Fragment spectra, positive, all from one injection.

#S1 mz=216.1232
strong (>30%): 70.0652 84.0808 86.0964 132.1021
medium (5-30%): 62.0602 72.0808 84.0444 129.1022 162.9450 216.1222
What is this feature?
C10H18NO4+; most likely C10H17NO4 as [M+H]+. No structure assigned. Retention time: 48 s.
Assigned peaks: 62.0602 C2H8NO+; 70.0652 C4H8N+; 72.0808 C4H10N+; 84.0444 C4H6NO+; 84.0808 C5H10N+; 86.0964 C5H12N+; 132.1021 C6H14NO2+ (loss of C4H4O2); 216.1222 C10H18NO4+ precursor

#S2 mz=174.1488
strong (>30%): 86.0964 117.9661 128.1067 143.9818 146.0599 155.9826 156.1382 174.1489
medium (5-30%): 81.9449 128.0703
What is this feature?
Ion formula C9H20NO2+; adduct and structure open. Some main peaks are unassigned, so the spectrum may be mixed. Retention time: 121 s.

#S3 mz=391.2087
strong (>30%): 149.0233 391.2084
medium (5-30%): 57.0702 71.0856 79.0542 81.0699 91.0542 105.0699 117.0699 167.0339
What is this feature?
Best ion formula, uncertain: C20H32NaO6+. Retention time: 162 s.
Assigned peaks: 57.0702 C4H9+; 71.0856 C5H11+; 79.0542 C6H7+; 81.0699 C6H9+; 91.0542 C7H7+; 105.0699 C8H9+; 117.0699 C9H9+; 149.0233 C8H5O3+; 167.0339 C8H7O4+; 391.2084 C20H32NaO6+ precursor

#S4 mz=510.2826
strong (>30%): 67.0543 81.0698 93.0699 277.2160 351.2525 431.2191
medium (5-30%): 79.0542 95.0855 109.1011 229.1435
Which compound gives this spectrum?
Ranked ion formulas (unconfirmed): C23H45NO9P+ (score 0.78, explains 100%); C28H41NNaO6+ (score 0.19, explains 100%). Top candidate: [M+H]+ of C23H44NO9P. Under C23H45NO9P+: assigned ions: 431.2191 C21H36O7P+, 351.2525 C21H35O4+, 277.2160 C18H29O2+, 229.1435 C12H21O4+, 109.1011 C8H13+, 95.0855 C7H11+, 93.0699 C7H9+, 81.0698 C6H9+, 79.0542 C6H7+, 67.0543 C5H7+. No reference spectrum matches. Retention time: 160 s.

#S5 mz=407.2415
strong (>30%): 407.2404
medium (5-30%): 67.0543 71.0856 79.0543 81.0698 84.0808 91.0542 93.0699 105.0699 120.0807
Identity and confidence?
Small ions: 120.0807 C8H10N+, 105.0699 C8H9+, 93.0699 C7H9+, 91.0542 C7H7+, 84.0808 C5H10N+, 81.0698 C6H9+, 79.0543 C6H7+, 71.0856 C5H11+, 67.0543 C5H7+. Commonly read as 120.0807 (phenylalanine immonium), 91.0542 (benzyl or tropylium), 84.0808 (lysine or pipecolate immonium), though other structures fit. Ranked ion formulas (unconfirmed): C22H32N4NaO2+ (score 0.10, explains 95%). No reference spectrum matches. Retention time: 161 s.

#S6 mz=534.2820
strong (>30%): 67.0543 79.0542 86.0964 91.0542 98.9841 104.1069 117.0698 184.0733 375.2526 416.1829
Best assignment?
Ranked ion formulas (unconfirmed): C25H45NO9P+ (score 0.86, explains 96%); C30H41NNaO6+ (score 0.10, explains 96%). Top candidate: [M+H]+ of C25H44NO9P. Under C25H45NO9P+: fragments: 416.1829 C19H31NO7P+, 375.2526 C23H35O4+, 184.0733 C5H15NO4P+, 117.0698 C9H9+, 104.1069 C5H14NO+, 98.9841 H4O4P+, 91.0542 C7H7+, 86.0964 C5H12N+, 79.0542 C6H7+, 67.0543 C5H7+. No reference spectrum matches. Retention time: 162 s.

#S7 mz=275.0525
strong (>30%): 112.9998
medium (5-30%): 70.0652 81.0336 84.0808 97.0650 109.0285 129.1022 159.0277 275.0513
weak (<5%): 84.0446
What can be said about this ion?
Mass differences fit C6H10O5 to 112.9998. Small ions: 109.0285 C6H5O2+, 97.0650 C6H9O+, 84.0808 C5H10N+, 81.0336 C5H5O+, 70.0652 C4H8N+. Commonly read as 84.0808 (lysine or pipecolate immonium), though other structures fit. No confident formula. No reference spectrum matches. Retention time: 36 s.

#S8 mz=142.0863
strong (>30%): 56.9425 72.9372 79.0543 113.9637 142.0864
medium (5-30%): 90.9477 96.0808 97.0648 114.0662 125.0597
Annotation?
Ion formula C7H12NO2+; adduct and structure open. Retention time: 29 s.

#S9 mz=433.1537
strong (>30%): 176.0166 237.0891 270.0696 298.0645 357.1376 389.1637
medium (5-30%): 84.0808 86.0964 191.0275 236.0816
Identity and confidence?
Mass differences fit CO2 to 389.1637. Ranked ion formulas (unconfirmed): C20H25N4O5S+ (score 0.77, explains 100%). Top candidate: [M+H]+ of C20H24N4O5S. Under C20H25N4O5S+: fragments: 389.1637 C19H25N4O3S+, 357.1376 C18H21N4O2S+, 298.0645 C15H12N3O2S+, 270.0696 C14H12N3OS+, 236.0816 C14H10N3O+, 191.0275 C9H7N2OS+, 176.0166 C9H6NOS+, 86.0964 C5H12N+, 84.0808 C5H10N+. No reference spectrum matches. Retention time: 56 s.

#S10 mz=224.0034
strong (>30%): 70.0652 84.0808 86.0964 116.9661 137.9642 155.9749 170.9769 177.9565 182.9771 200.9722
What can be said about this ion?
Reads as inorganic or metal-containing ion. Retention time: 86 s.

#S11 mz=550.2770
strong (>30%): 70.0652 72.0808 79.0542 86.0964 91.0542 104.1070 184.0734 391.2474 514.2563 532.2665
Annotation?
Mass differences fit H2O to 532.2665, 2 H2O to 514.2563. Ranked ion formulas (unconfirmed): C25H45NO10P+ (score 0.66, explains 100%); C30H41NNaO7+ (score 0.27, explains 100%). Top candidate: [M+H]+ of C25H44NO10P. Under C25H45NO10P+: assigned ions: 532.2665 C25H43NO9P+, 514.2563 C25H41NO8P+, 391.2474 C23H35O5+, 184.0734 C5H15NO4P+, 104.1070 C5H14NO+, 91.0542 C7H7+, 86.0964 C5H12N+, 79.0542 C6H7+, 72.0808 C4H10N+, 70.0652 C4H8N+. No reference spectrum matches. Retention time: 155 s.

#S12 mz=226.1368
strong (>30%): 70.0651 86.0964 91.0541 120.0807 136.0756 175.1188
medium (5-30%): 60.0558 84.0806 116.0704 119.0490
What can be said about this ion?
Small ions: 120.0807 C8H10N+, 91.0541 C7H7+, 86.0964 C5H12N+, 84.0806 C5H10N+, 70.0651 C4H8N+. Commonly read as 120.0807 (phenylalanine immonium), 91.0541 (benzyl or tropylium), 86.0964 (leucine or isoleucine immonium), though other structures fit. No confident formula. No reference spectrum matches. Retention time: 62 s.

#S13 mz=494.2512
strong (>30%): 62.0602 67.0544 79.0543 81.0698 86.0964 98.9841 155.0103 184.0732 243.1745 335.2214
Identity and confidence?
Small ions: 86.0964 C5H12N+, 81.0698 C6H9+, 79.0543 C6H7+, 67.0544 C5H7+, 62.0602 C2H8NO+. Ranked ion formulas (unconfirmed): C22H41NO9P+ (score 0.47, explains 100%). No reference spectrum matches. Retention time: 160 s.

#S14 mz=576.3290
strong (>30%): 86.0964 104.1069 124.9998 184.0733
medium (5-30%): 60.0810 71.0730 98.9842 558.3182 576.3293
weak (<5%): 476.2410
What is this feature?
C28H51NO9P+; most likely C28H50NO9P as [M+H]+. No structure assigned. Class: Glycerophospholipids. Retention time: 163 s.
Assigned peaks: 60.0810 C3H10N+; 86.0964 C5H12N+; 98.9842 H4O4P+; 104.1069 C5H14NO+; 124.9998 C2H6O4P+; 184.0733 C5H15NO4P+; 476.2410 C22H39NO8P+; 558.3182 C28H49NO8P+ (loss of H2O); 576.3293 C28H51NO9P+ precursor

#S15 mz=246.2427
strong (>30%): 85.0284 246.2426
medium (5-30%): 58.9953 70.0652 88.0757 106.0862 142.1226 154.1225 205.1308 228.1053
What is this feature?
Ion formula C14H32NO2+; adduct and structure open. Retention time: 159 s.

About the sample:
Species: Mus musculus
Acquired on: Q Exactive
Preparation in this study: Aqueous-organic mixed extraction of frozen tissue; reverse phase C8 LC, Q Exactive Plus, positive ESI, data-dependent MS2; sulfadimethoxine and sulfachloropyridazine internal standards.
Material: large intestine tissue
Setting: 7.5 cm from anus
Time: 89 days post infection
Method: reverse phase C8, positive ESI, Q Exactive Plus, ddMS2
Health: healthy
Treatment: uninfected control
Dataset: Mice GIMap Large-Intestine Positive
Repository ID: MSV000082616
